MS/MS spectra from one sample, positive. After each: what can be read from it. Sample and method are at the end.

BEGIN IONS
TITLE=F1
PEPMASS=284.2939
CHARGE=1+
284.295 100 precursor
243.287 7
242.284 15 C16H36N+
149.132 1 C11H17+
139.112 1 C9H15O+
135.117 1 C10H15+
130.123 1 C7H16NO+
121.101 2
116.107 2 C6H14NO+
111.117 1 C8H15+
111.080 1 C7H11O+
109.101 2 C8H13+
107.086 1 C8H11+
102.091 1 C5H12NO+
97.101 3 C7H13+
97.065 1 C6H9O+
95.086 2 C7H11+
93.070 2 C7H9+
89.060 1
85.101 4 C6H13+
85.065 1 C5H9O+
83.086 3 C6H11+
81.070 3 C6H9+
71.086 7 C5H11+
69.070 4 C5H9+
67.055 1 C5H7+
57.070 8 C4H9+
55.055 2 C4H7+
END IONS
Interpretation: Tentative composition C18H38NO+. Estimated probability 0.82. RT 5.8 min.

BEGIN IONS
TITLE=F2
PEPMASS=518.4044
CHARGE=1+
484.371 5
483.368 59 C28H51O6+
314.276 6
313.273 63 C19H37O3+
245.138 54 C12H21O5+
227.128 100 C12H19O4+
189.112 49 C9H17O4+
171.102 13 C9H15O3+
153.091 5 C9H13O2+
135.080 5 C9H11O+
125.096 55 C8H13O+
109.101 10 C8H13+
107.086 9 C8H11+
97.101 39 C7H13+
95.086 15 C7H11+
85.101 11 C6H13+
83.086 16 C6H11+
81.070 13 C6H9+
71.086 16 C5H11+
69.070 7 C5H9+
67.055 9 C5H7+
57.070 18 C4H9+
57.034 4 C3H5O+
55.055 8 C4H7+
END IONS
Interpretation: Tentative composition C28H56NO7+. RT 5.8 min.

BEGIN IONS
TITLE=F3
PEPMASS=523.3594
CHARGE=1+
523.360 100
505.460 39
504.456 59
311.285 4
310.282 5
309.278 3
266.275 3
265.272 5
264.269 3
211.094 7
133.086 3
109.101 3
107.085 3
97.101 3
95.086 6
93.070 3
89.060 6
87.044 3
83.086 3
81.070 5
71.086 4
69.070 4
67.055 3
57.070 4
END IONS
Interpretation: The ion is C28H52NaO7+. A better scan would help confirm this. RT 5.8 min.

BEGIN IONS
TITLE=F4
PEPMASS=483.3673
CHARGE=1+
483.368 100 precursor
447.339 10
239.236 7 C16H31O+
227.128 25 C12H19O4+
189.112 54 C9H17O4+
171.102 10 C9H15O3+
153.091 6 C9H13O2+
143.107 7 C8H15O2+
135.080 7 C9H11O+
125.096 77 C8H13O+
123.117 13 C9H15+
121.101 9
109.101 27 C8H13+
107.086 20 C8H11+
97.101 68 C7H13+
97.065 7 C6H9O+
95.086 42 C7H11+
93.070 10 C7H9+
85.101 23 C6H13+
85.029 14 C4H5O2+
83.086 39 C6H11+
81.070 34 C6H9+
79.054 8 C6H7+
71.086 30 C5H11+
69.070 19 C5H9+
67.055 19 C5H7+
57.070 36 C4H9+
55.055 18 C4H7+
END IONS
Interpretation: Tentative composition C28H51O6+. Possibly formed in the source. Estimated probability 0.89. RT 5.8 min.

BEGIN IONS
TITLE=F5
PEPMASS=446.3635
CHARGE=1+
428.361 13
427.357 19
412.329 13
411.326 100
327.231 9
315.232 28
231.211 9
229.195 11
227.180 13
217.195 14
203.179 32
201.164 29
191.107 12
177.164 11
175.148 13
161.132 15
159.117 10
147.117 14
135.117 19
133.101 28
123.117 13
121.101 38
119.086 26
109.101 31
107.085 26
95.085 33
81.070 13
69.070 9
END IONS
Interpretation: Precursor loses H2O + NH3 to 411.326. Fragments with one fitting formula: 161.132 C12H17+, 159.117 C12H15+, 147.117 C11H15+, 135.117 C10H15+, 123.117 C9H15+, 119.086 C9H11+, 109.101 C8H13+, 107.085 C8H11+, 95.085 C7H11+, 81.070 C6H9+, 69.070 C5H9+. Tentative formulas, best first: C28H48NO3+ (88% of fragment height). RT 5.8 min.

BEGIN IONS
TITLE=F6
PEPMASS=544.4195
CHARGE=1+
544.415 6 precursor
510.387 6
509.383 54 C30H53O6+
447.346 5 C28H47O4+
340.292 5
339.290 51 C21H39O3+
245.138 51 C12H21O5+
228.131 5
227.128 100 C12H19O4+
189.112 44 C9H17O4+
171.102 9 C9H15O3+
153.091 7 C9H13O2+
135.117 10 C10H15+
125.096 45 C8H13O+
121.101 12
109.101 12 C8H13+
107.085 13 C8H11+
97.101 40 C7H13+
95.086 20 C7H11+
95.049 5 C6H7O+
93.070 7 C7H9+
83.086 19 C6H11+
81.070 19 C6H9+
71.086 5 C5H11+
69.070 12 C5H9+
67.055 10 C5H7+
57.070 8 C4H9+
55.055 8 C4H7+
END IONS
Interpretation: Tentative composition C30H58NO7+. RT 5.8 min.

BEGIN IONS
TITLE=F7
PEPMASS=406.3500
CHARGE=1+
283.263 15
171.138 51 C10H19O2+
143.107 100 C8H15O2+
71.086 6 C5H11+
57.070 5 C4H9+
END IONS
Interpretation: Tentatively 2-[2-(2-decoxyethoxy)ethoxy]ethyl hexanoate, CCCCCCCCCCOCCOCCOCCOC(=O)CCCCC or a related isomer (C22H44O5, [M+NH4]+). Likely class: Fatty Acyls. Estimated probability 0.64. RT 5.8 min.
Possible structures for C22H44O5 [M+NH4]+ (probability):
- 2-[2-(2-decoxyethoxy)ethoxy]ethyl hexanoate, CCCCCCCCCCOCCOCCOCCOC(=O)CCCCC (64%)
- not listed (36%)

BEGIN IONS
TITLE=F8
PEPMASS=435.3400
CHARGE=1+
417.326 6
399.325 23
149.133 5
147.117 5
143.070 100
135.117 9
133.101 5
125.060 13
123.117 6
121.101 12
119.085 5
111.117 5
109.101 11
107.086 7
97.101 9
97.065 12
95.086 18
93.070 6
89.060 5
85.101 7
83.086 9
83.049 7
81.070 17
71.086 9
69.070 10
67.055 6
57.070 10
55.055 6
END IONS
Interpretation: Fragments with one fitting formula: 147.117 C11H15+, 135.117 C10H15+, 123.117 C9H15+, 109.101 C8H13+, 107.086 C8H11+, 97.101 C7H13+, 95.086 C7H11+, 93.070 C7H9+, 85.101 C6H13+, 83.086 C6H11+, 81.070 C6H9+, 71.086 C5H11+, 69.070 C5H9+, 67.055 C5H7+, 57.070 C4H9+, 55.055 C4H7+. Tentative formulas, best first: C22H47N2O6+ (93% of fragment height). RT 5.8 min.

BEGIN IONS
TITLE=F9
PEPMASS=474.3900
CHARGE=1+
456.367 40
455.365 51
439.347 26
438.344 29
437.343 26
411.326 95 C28H43O2+
363.172 40
313.273 74 C19H37O3+
251.046 31
217.143 40
203.179 26 C15H23+
201.164 28 C15H21+
135.117 27 C10H15+
133.101 30
125.096 54 C8H13O+
123.117 38 C9H15+
121.101 53
119.085 27 C9H11+
109.101 83 C8H13+
107.086 58 C8H11+
97.101 67 C7H13+
95.086 100 C7H11+
83.086 57 C6H11+
81.070 80 C6H9+
71.086 54 C5H11+
69.070 40 C5H9+
57.070 65 C4H9+
55.055 27 C4H7+
END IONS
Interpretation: Ion C30H52NO3+, likely [M+NH4]+ of C30H48O3; structure open. Estimated probability 0.80. RT 5.8 min.
Possible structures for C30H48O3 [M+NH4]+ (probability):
- Ursolic acid, CC1CCC2(C(=O)O)CCC3(C)C(=CCC4C5(C)CCC(O)C(C)(C)C5CCC43C)C2C1C (6%)
- Oleanolic acid, CC1(C)CCC2(C(=O)O)CCC3(C)C(=CCC4C5(C)CCC(O)C(C)(C)C5CCC43C)C2C1 (4%)
- Maprounic acid, CC1(C)CCC2(C(=O)O)CC=C3C(C)(CCC4C3(C)CCC3C(C)(C)C(O)CCC43C)C2C1 (3%)
- Katonic acid, CC1(C(=O)O)CCC2(C)CCC3(C)C(=CCC4C5(C)CCC(O)C(C)(C)C5CCC43C)C2C1 (3%)
- Bryonolic acid, CC1(C(=O)O)CCC2(C)CCC3(C)C4=C(CCC3(C)C2C1)C1(C)CCC(O)C(C)(C)C1CC4 (3%)
- not listed (81%)

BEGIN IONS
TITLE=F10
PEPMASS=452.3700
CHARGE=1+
447.347 10
435.326 100
417.335 23 C27H45O3+
399.326 48 C27H43O2+
149.133 11 C11H17+
147.117 9 C11H15+
143.070 21 C7H11O3+
135.117 13 C10H15+
133.101 9
123.117 14 C9H15+
121.101 18
119.085 11 C9H11+
111.117 10 C8H15+
109.101 26 C8H13+
107.086 16 C8H11+
98.984 12
97.101 17 C7H13+
95.086 38 C7H11+
93.070 15 C7H9+
89.060 13
85.101 17 C6H13+
83.086 15 C6H11+
81.070 24 C6H9+
71.086 22 C5H11+
69.070 24 C5H9+
67.055 12 C5H7+
57.070 21 C4H9+
57.034 13 C3H5O+
END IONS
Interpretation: Tentative composition C27H50NO4+. This ion alone may not settle the call. Estimated probability 0.54. RT 5.8 min.

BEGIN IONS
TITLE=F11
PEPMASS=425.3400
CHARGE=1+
425.341 100 precursor
407.330 8 C29H43O+
383.331 42 C27H43O+
217.195 8 C16H25+
203.179 6 C15H23+
191.180 9 C14H23+
189.164 7 C14H21+
175.148 7 C13H19+
161.133 10 C12H17+
159.117 6 C12H15+
149.133 8 C11H17+
147.117 8 C11H15+
137.133 9 C10H17+
135.117 13 C10H15+
133.101 18
123.117 14 C9H15+
121.101 23
119.086 8 C9H11+
109.101 23 C8H13+
107.086 14 C8H11+
97.101 7 C7H13+
95.086 27 C7H11+
93.070 7 C7H9+
83.086 9 C6H11+
81.070 20 C6H9+
71.086 6 C5H11+
69.070 10 C5H9+
57.070 7 C4H9+
END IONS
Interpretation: The ion is C29H45O2+. Likely class: Steroids and steroid derivatives. A better scan would help confirm this. Estimated probability 0.96. RT 5.8 min.

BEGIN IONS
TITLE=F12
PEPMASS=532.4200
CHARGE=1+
497.383 75 C29H53O6+
496.372 9
328.293 10
327.289 77 C20H39O3+
313.273 23 C19H37O3+
259.154 15 C13H23O5+
245.139 56 C12H21O5+
241.143 28 C13H21O4+
227.128 100 C12H19O4+
203.128 12 C10H19O4+
189.112 45 C9H17O4+
139.112 15 C9H15O+
125.096 50 C8H13O+
123.117 9 C9H15+
121.101 13
109.101 17 C8H13+
107.085 11 C8H11+
97.101 39 C7H13+
97.065 9 C6H9O+
95.086 35 C7H11+
93.070 10 C7H9+
85.101 15 C6H13+
83.086 20 C6H11+
81.070 29 C6H9+
71.086 24 C5H11+
69.070 13 C5H9+
67.055 13 C5H7+
57.070 25 C4H9+
END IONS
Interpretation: Tentative composition C29H58NO7+. RT 5.8 min.

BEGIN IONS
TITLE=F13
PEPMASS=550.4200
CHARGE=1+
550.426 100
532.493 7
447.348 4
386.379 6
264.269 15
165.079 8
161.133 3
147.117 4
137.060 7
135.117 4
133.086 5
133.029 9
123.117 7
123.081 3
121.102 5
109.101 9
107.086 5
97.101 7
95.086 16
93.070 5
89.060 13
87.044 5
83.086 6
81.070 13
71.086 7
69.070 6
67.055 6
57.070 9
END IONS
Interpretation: Fragments with one fitting formula: 161.133 C12H17+, 147.117 C11H15+, 135.117 C10H15+, 123.117 C9H15+, 109.101 C8H13+, 107.086 C8H11+, 97.101 C7H13+, 95.086 C7H11+, 93.070 C7H9+, 89.060 C4H9O2+, 87.044 C4H7O2+, 83.086 C6H11+, 81.070 C6H9+, 71.086 C5H11+, 69.070 C5H9+, 67.055 C5H7+, 57.070 C4H9+. Commonly read as 89.060 (polyethylene glycol unit), though other structures fit. RT 5.8 min.

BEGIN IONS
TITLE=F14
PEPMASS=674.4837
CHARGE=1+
639.448 20 C36H63O9+
483.368 33 C28H51O6+
469.352 32 C27H49O6+
401.217 52 C20H33O8+
383.207 67
245.138 10 C12H21O5+
227.128 100 C12H19O4+
213.112 99 C11H17O4+
189.112 49 C9H17O4+
175.097 46 C8H15O4+
171.102 13 C9H15O3+
157.086 20 C8H13O3+
139.076 11 C8H11O2+
125.096 54 C8H13O+
111.080 30 C7H11O+
109.101 14 C8H13+
107.086 11 C8H11+
97.101 44 C7H13+
95.086 23 C7H11+
87.044 15 C4H7O2+
85.101 11 C6H13+
83.086 63 C6H11+
81.070 22 C6H9+
71.086 15 C5H11+
69.070 12 C5H9+
67.055 13 C5H7+
57.070 14 C4H9+
55.055 16 C4H7+
END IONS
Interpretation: Tentative composition C36H68NO10+. RT 5.9 min.

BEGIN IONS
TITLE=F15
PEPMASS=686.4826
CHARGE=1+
651.446 13 C37H63O9+
481.353 29 C28H49O6+
413.217 51 C21H33O8+
395.207 13
243.123 14 C12H19O5+
227.128 100 C12H19O4+
189.112 33 C9H17O4+
187.097 24 C9H15O4+
169.086 11 C9H13O3+
153.091 15 C9H13O2+
151.076 12 C9H11O2+
141.091 24 C8H13O2+
131.034 10 C5H7O4+
125.096 33 C8H13O+
123.080 90 C8H11O+
109.101 10 C8H13+
107.086 10 C8H11+
105.070 9 C8H9+
97.101 26 C7H13+
95.086 37 C7H11+
83.086 14 C6H11+
81.070 32 C6H9+
79.054 14 C6H7+
73.029 9 C3H5O2+
71.086 12 C5H11+
67.055 10 C5H7+
59.050 8 C3H7O+
57.070 14 C4H9+
END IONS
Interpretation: Tentative composition C37H68NO10+. RT 5.9 min.

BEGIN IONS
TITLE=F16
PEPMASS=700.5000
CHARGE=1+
495.369 24 C29H51O6+
401.219 22 C20H33O8+
227.128 100 C12H19O4+
213.112 39 C11H17O4+
199.170 18 C12H23O2+
189.112 47 C9H17O4+
171.138 23 C10H19O2+
125.096 65 C8H13O+
121.101 21
111.081 20 C7H11O+
109.101 36 C8H13+
107.085 33 C8H11+
99.044 20 C5H7O2+
97.101 68 C7H13+
95.086 40 C7H11+
93.070 26 C7H9+
89.060 37
87.044 50 C4H7O2+
85.101 22 C6H13+
83.086 49 C6H11+
81.070 48 C6H9+
71.086 29 C5H11+
69.070 27 C5H9+
67.055 29 C5H7+
60.045 27
59.050 64 C3H7O+
57.070 23 C4H9+
55.055 19 C4H7+
END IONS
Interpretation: Tentative composition C38H70NO10+. Estimated probability 0.81. RT 5.9 min.

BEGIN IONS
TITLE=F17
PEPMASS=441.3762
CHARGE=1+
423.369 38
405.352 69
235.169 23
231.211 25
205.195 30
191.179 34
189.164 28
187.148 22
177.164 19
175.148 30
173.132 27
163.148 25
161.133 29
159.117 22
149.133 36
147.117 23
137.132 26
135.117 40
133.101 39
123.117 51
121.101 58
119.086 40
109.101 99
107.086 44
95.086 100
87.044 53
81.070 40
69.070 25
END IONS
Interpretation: Fragments with one fitting formula: 173.132 C13H17+, 163.148 C12H19+, 161.133 C12H17+, 159.117 C12H15+, 149.133 C11H17+, 147.117 C11H15+, 137.132 C10H17+, 135.117 C10H15+, 123.117 C9H15+, 119.086 C9H11+, 109.101 C8H13+, 107.086 C8H11+, 95.086 C7H11+, 87.044 C4H7O2+, 81.070 C6H9+, 69.070 C5H9+. RT 5.9 min.

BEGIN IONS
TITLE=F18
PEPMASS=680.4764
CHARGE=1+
663.455 24 C42H64O4P+
608.396 5
607.391 48 C38H56O4P+
552.336 6
551.329 49 C34H48O4P+
508.509 20
496.269 11
495.266 100 C30H40O4P+
440.208 6
439.204 62 C26H32O4P+
383.141 36 C22H24O4P+
327.078 14 C18H16O4P+
147.117 4 C11H15+
109.101 6 C8H13+
107.086 5 C8H11+
95.086 8 C7H11+
83.086 4 C6H11+
81.070 9 C6H9+
69.070 4 C5H9+
59.050 7 C3H7O+
57.070 25 C4H9+ (*C(C)(C)C)
END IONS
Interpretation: Likely Tris(2,4-di-tert-butylphenyl)phosphate, CC(C)(C)c1ccc(OP(=O)(Oc2ccc(C(C)(C)C)cc2C(C)(C)C)Oc2ccc(C(C)(C)C)cc2C(C)(C)C)c(C(C)(C)C)c1 (C42H63O4P, [M+NH4]+). Estimated probability 0.83. RT 5.9 min.
Possible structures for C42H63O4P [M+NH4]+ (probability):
- Tris(2,4-di-tert-butylphenyl)phosphate, CC(C)(C)c1ccc(OP(=O)(Oc2ccc(C(C)(C)C)cc2C(C)(C)C)Oc2ccc(C(C)(C)C)cc2C(C)(C)C)c(C(C)(C)C)c1 (83%)
- not listed (17%)

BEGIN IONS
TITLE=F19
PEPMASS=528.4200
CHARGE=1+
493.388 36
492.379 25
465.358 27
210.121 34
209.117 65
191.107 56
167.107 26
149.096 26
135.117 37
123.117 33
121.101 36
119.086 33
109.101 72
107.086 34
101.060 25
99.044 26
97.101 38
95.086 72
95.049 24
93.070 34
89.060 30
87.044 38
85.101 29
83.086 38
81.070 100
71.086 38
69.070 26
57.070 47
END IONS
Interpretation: Fragments with one fitting formula: 135.117 C10H15+, 123.117 C9H15+, 119.086 C9H11+, 109.101 C8H13+, 107.086 C8H11+, 97.101 C7H13+, 95.086 C7H11+, 93.070 C7H9+, 89.060 C4H9O2+, 87.044 C4H7O2+, 85.101 C6H13+, 83.086 C6H11+, 81.070 C6H9+, 71.086 C5H11+, 69.070 C5H9+, 57.070 C4H9+. Commonly read as 89.060 (polyethylene glycol unit), though other structures fit. RT 5.9 min.

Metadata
Sample origin: Homo sapiens
MS platform: Q Exactive
Preparation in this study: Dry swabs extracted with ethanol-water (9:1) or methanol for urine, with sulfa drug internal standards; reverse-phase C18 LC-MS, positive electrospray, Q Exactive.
Sample: extract: ethanol-water (9:1); method: C18 positive ESI, Q Exactive; clinical group: healthy; material: anal region
Dataset: Amerindians UrbanizationGradient
